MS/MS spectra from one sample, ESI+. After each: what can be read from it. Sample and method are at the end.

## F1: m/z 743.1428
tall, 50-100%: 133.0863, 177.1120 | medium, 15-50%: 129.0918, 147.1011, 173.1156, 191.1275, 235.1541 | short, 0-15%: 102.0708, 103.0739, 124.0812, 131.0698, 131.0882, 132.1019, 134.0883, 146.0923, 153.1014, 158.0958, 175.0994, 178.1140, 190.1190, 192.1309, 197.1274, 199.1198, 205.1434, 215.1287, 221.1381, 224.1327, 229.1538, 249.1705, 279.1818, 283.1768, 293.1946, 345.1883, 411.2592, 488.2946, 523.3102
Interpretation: Small ions: 158.0958 C11H12N+, 146.0923 C5H12N3O2+, 133.0863 C6H13O3+, 132.1019 C6H14NO2+. Possible markers: 133.0863 (polyethylene glycol unit). Retention time: 7.1 min.

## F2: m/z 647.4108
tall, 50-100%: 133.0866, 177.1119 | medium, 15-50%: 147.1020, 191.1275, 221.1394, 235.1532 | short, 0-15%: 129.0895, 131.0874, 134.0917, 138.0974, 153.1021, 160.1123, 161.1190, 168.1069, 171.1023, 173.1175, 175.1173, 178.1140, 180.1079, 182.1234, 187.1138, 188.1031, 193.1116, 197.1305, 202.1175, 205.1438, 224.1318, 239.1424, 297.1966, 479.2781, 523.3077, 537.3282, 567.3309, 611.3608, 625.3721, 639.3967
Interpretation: Small ions: 173.1175 C9H17O3+, 171.1023 C9H15O3+, 160.1123 C11H14N+, 153.1021 C8H13N2O+, 147.1020 C7H15O3+, 133.0866 C6H13O3+. Possible markers: 133.0866 (polyethylene glycol unit). Retention time: 7.2 min.

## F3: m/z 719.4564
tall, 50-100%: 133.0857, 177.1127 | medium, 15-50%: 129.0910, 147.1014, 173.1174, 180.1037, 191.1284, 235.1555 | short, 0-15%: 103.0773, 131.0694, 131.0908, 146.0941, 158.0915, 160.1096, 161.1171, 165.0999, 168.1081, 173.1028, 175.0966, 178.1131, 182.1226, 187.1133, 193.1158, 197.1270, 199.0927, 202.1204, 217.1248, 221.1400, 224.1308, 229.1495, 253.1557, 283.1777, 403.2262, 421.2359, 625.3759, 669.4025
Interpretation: Small ions: 173.1174 C9H17O3+, 173.1028 C6H13N4O2+, 161.1171 C8H17O3+, 147.1014 C7H15O3+, 133.0857 C6H13O3+, 129.0910 C7H13O2+. Possible markers: 133.0857 (polyethylene glycol unit). Retention time: 7.1 min.

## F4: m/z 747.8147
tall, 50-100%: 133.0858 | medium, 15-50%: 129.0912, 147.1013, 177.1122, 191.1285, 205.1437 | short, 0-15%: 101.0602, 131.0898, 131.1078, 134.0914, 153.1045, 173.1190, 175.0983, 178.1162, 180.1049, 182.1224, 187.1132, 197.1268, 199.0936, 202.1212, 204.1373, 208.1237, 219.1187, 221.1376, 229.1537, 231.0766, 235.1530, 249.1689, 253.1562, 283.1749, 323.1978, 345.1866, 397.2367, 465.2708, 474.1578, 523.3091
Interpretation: Small ions: 147.1013 C7H15O3+, 133.0858 C6H13O3+, 129.0912 C7H13O2+, 101.0602 C5H9O2+. Possible markers: 133.0858 (polyethylene glycol unit). Retention time: 7.3 min.

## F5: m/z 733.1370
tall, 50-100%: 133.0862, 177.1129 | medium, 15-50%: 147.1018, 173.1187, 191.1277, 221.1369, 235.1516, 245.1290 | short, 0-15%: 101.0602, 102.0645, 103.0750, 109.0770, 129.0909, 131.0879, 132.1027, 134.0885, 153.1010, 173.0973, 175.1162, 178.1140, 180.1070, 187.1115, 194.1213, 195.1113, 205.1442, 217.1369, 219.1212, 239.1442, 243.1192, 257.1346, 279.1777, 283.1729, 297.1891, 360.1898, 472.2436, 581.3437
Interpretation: Small ions: 147.1018 C7H15O3+, 133.0862 C6H13O3+, 129.0909 C7H13O2+, 101.0602 C5H9O2+. Possible markers: 133.0862 (polyethylene glycol unit). Retention time: 7.3 min.

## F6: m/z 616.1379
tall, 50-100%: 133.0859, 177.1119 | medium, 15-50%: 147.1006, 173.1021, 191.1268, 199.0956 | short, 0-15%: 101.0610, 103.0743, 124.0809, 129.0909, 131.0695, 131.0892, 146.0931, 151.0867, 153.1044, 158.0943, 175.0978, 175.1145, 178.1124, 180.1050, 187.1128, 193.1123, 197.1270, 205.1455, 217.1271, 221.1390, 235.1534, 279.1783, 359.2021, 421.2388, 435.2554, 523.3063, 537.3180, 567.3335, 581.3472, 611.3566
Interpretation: Small ions: 151.0867 C8H11N2O+, 133.0859 C6H13O3+, 129.0909 C7H13O2+. Possible markers: 133.0859 (polyethylene glycol unit). Retention time: 7.2 min.

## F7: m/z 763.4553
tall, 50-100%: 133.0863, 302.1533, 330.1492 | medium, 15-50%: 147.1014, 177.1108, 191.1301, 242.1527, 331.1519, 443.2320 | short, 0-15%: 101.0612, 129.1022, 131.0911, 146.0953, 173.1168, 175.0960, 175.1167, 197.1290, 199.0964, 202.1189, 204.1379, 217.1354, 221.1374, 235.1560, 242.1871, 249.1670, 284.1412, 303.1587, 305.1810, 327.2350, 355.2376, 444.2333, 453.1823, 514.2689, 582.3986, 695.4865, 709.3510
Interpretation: Small ions: 147.1014 C7H15O3+, 133.0863 C6H13O3+, 129.1022 C6H13N2O+. Possible markers: 133.0863 (polyethylene glycol unit). Retention time: 7.3 min.

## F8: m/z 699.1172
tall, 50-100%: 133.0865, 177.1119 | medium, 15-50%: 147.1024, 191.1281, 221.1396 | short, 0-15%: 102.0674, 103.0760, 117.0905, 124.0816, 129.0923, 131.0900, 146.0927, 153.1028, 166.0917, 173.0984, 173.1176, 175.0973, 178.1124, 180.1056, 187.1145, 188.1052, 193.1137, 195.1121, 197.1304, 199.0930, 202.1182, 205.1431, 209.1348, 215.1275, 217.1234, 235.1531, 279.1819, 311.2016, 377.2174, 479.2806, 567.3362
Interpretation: Small ions: 173.1176 C9H17O3+, 153.1028 C8H13N2O+, 133.0865 C6H13O3+, 103.0760 C5H11O2+. Possible markers: 133.0865 (polyethylene glycol unit). Retention time: 7.1 min.

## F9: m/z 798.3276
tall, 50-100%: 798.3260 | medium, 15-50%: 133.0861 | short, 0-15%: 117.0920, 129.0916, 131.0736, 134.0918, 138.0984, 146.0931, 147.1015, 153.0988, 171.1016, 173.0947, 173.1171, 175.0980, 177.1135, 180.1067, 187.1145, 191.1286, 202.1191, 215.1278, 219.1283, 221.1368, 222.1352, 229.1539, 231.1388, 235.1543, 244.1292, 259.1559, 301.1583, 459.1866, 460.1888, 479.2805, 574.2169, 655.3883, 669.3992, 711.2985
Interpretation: Ion C35H49N7NaO13+, likely [M+Na]+ of C35H49N7O13; structure open. Another ion of the same compound would help confirm this. Retention time: 7.2 min.
Peak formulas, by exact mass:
- m/z 129.0916 C7H13O2+
- m/z 133.0861 C6H13O3+
- m/z 147.1015 C7H15O3+
- m/z 171.1016 C9H15O3+
- m/z 173.0947 C10H11N3+•
- m/z 173.1171 C9H17O3+
- m/z 175.0980 C9H11N4+
- m/z 177.1135 C9H13N4+
- m/z 202.1191 C8H16N3O3+
- m/z 215.1278 C11H19O4+
- m/z 221.1368 C9H18N4NaO+
- m/z 222.1352 C10H16N5O+
- m/z 229.1539 C11H21N2O3+
- m/z 231.1388 C15H19O2+
- m/z 244.1292 C10H18N3O4+
- m/z 259.1559 C14H19N4O+
- m/z 798.3260 C35H49N7NaO13+ precursor

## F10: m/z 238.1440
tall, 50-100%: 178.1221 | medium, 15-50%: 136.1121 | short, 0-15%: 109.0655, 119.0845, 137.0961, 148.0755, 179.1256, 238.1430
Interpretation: Ion C13H20NO3+, likely [M+H]+ of C13H19NO3; structure open. Retention time: 7.2 min.
Peak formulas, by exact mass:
- m/z 109.0655 C7H9O+
- m/z 136.1121 C9H14N+
- m/z 148.0755 C9H10NO+ (loss of C4H10O2)
- m/z 178.1221 C11H16NO+ (loss of C2H4O2)
- m/z 238.1430 C13H20NO3+ precursor

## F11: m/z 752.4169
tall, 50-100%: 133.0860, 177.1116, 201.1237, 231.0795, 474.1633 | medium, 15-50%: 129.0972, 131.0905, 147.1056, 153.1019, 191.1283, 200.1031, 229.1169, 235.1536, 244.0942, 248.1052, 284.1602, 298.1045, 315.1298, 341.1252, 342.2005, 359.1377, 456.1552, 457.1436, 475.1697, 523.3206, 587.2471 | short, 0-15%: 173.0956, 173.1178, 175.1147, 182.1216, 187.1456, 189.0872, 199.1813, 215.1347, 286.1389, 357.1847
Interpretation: Small ions: 173.1178 C9H17O3+, 133.0860 C6H13O3+. Possible markers: 133.0860 (polyethylene glycol unit). Retention time: 7.2 min.

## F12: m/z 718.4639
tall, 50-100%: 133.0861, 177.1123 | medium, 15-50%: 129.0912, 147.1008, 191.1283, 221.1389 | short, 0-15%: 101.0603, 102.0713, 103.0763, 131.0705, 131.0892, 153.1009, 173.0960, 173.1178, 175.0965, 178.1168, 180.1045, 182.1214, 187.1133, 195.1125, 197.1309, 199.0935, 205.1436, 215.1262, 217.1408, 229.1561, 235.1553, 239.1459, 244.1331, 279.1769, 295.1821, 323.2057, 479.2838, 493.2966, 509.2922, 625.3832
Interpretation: Small ions: 173.1178 C9H17O3+, 133.0861 C6H13O3+, 131.0705 C6H11O3+, 129.0912 C7H13O2+, 101.0603 C5H9O2+. Possible markers: 133.0861 (polyethylene glycol unit). Retention time: 7.3 min.

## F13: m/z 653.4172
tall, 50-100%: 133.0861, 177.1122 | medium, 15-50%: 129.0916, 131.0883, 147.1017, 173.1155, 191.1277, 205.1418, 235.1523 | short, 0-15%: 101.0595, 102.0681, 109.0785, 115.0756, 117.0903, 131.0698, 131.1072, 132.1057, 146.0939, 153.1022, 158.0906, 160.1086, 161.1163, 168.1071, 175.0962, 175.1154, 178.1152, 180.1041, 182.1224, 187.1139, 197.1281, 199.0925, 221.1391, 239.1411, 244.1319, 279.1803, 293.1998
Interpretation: Small ions: 153.1022 C8H13N2O+, 147.1017 C7H15O3+, 133.0861 C6H13O3+, 131.1072 C7H15O2+, 129.0916 C7H13O2+, 115.0756 C6H11O2+, 101.0595 C5H9O2+. Possible markers: 133.0861 (polyethylene glycol unit). Retention time: 7.2 min.

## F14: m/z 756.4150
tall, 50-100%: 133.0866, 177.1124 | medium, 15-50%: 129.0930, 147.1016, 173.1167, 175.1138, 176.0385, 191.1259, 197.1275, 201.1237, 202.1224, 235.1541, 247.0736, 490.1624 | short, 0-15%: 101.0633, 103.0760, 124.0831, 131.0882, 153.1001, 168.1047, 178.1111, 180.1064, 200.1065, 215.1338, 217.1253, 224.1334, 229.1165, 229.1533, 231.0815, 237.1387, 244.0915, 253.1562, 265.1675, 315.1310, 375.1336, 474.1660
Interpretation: Small ions: 147.1016 C7H15O3+, 133.0866 C6H13O3+, 103.0760 C5H11O2+. Possible markers: 133.0866 (polyethylene glycol unit). Retention time: 7.2 min.

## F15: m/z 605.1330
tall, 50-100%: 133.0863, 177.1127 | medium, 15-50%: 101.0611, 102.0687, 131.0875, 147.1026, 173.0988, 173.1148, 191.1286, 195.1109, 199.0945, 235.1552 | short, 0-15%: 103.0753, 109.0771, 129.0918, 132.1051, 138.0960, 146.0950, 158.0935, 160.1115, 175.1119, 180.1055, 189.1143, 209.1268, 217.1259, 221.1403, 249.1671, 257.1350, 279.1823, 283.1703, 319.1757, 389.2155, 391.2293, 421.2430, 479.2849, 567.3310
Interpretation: Small ions: 160.1115 C11H14N+, 133.0863 C6H13O3+, 103.0753 C5H11O2+. Possible markers: 133.0863 (polyethylene glycol unit). Retention time: 7.2 min.

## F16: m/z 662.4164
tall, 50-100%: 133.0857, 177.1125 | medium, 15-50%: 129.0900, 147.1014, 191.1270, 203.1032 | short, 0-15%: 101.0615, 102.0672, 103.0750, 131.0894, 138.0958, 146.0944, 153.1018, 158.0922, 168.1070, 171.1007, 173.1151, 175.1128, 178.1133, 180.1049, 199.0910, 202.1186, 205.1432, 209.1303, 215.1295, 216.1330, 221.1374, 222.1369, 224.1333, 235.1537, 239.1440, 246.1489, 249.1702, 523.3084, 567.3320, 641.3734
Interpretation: Small ions: 158.0922 C6H12N3O2+, 147.1014 C7H15O3+, 133.0857 C6H13O3+. Possible markers: 133.0857 (polyethylene glycol unit). Retention time: 7.3 min.

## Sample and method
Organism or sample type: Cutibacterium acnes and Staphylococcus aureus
Instrument: maXis
Study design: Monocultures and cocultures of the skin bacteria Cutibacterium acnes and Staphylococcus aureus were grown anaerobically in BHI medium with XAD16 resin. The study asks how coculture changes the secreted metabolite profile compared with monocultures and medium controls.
Setting: anaerobic
Method: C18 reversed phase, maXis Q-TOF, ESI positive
Medium: BHI with XAD16
Material: culture XAD16 extract
Treatment: coculture
Strain: KPA171202 and JE2
Extract: methanol-water (4:1)
Data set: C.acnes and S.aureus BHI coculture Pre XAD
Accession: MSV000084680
